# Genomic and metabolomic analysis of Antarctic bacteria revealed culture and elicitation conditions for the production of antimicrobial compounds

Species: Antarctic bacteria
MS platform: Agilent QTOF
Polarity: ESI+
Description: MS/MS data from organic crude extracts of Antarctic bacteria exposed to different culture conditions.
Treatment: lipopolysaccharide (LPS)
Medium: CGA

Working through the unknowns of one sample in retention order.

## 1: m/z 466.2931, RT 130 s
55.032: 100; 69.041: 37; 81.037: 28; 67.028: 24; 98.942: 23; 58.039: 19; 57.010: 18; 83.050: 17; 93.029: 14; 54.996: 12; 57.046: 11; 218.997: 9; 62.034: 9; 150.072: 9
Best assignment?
Tentative composition C22H45NO7P+. This scan alone may not settle the call.

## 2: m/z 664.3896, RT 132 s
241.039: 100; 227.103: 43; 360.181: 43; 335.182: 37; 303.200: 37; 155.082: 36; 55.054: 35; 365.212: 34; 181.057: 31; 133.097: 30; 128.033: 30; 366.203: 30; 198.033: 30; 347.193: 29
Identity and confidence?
Tentative composition C31H55N5NaO9+. Another ion of the same compound would help confirm this.
Peak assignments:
- 55.054: C4H7+
- 133.097: C5H13N2O2+

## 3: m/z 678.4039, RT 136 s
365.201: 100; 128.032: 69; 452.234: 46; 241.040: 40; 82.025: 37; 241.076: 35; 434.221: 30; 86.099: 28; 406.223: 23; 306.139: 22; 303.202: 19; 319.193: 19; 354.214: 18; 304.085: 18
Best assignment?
Ion C32H57N5NaO9+, likely [M+Na]+ of C32H57N5O9; structure open. Another ion of the same compound would help confirm this.
Peak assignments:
- 82.025: C2H5NNaO+

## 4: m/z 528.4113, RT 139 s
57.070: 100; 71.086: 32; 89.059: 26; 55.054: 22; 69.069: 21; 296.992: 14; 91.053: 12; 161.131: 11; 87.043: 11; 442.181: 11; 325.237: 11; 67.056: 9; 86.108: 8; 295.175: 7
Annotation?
[M+NH4]+ of C26H54O9; a weak lead is CCCCCCCCCCOCCOCCOCCOCCOCCOCCOCCOCCO or something close to it. This scan alone may not settle the call.
Ranked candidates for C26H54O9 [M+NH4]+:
- 0.64 CCCCCCCCCCOCCOCCOCCOCCOCCOCCOCCOCCO
- 0.36 something else
Peak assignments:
- 55.054: C4H7+
- 57.070: C4H9+
- 69.069: C5H9+
- 71.086: C5H11+
- 87.043: C4H7O2+
- 89.059: C4H9O2+
- 91.053: C7H7+
- 161.131: C12H17+

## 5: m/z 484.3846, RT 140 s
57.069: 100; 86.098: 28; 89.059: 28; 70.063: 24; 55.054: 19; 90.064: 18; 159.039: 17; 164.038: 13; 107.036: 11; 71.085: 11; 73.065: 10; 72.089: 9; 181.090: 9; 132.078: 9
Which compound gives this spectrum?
Ion C24H54NO8+, likely [M+NH4]+ of C24H50O8; structure open. Likely class: Organooxygen compounds. This scan alone may not settle the call.
Ranked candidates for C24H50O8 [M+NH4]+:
- 0.39 CCCCCCCCCCOCCOCCOCCOCCOCCOCCOCCO
- 0.61 something else
Peak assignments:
- 55.054: C4H7+
- 57.069: C4H9+
- 71.085: C5H11+
- 73.065: C4H9O+
- 89.059: C4H9O2+

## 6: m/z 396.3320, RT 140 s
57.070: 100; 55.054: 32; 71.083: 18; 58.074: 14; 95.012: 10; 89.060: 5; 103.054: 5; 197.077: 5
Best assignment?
Tentative composition C20H46NO6+.
Ranked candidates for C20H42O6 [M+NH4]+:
- 0.16 2-[2-[2-[2-(2-decoxyethoxy)ethoxy]ethoxy]ethoxy]ethanol, CCCCCCCCCCOCCOCCOCCOCCOCCO
- 0.06 CCCCC(CC)CCCOCCOCCOCCOCCOCCO
- 0.04 CCCCCCC(C)CCOCCOCCOCCOCCOCCO
- 0.74 something else
Peak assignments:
- 55.054: C4H7+
- 57.070: C4H9+
- 89.060: C4H9O2+
- 95.012: C5H3O2+
- 103.054: C8H7+

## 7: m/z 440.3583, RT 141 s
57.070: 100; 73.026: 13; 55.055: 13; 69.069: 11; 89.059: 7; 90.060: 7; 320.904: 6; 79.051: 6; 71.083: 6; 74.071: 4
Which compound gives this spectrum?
Ion C22H50NO7+, likely [M+NH4]+ of C22H46O7; structure open.
Ranked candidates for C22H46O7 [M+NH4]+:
- 0.50 CCCCCCCCCCOCCOCCOCCOCCOCCOCCO
- 0.50 something else
Peak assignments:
- 55.055: C4H7+
- 57.070: C4H9+
- 69.069: C5H9+
- 89.059: C4H9O2+

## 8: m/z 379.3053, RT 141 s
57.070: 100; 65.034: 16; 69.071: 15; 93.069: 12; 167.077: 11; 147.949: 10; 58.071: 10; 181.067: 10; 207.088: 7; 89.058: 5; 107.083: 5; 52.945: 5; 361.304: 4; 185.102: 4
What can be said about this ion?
Tentative composition C20H43O6+. Another ion of the same compound would help confirm this.
Peak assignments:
- 57.070: C4H9+
- 69.071: C5H9+
- 89.058: C4H9O2+
- 93.069: C7H9+
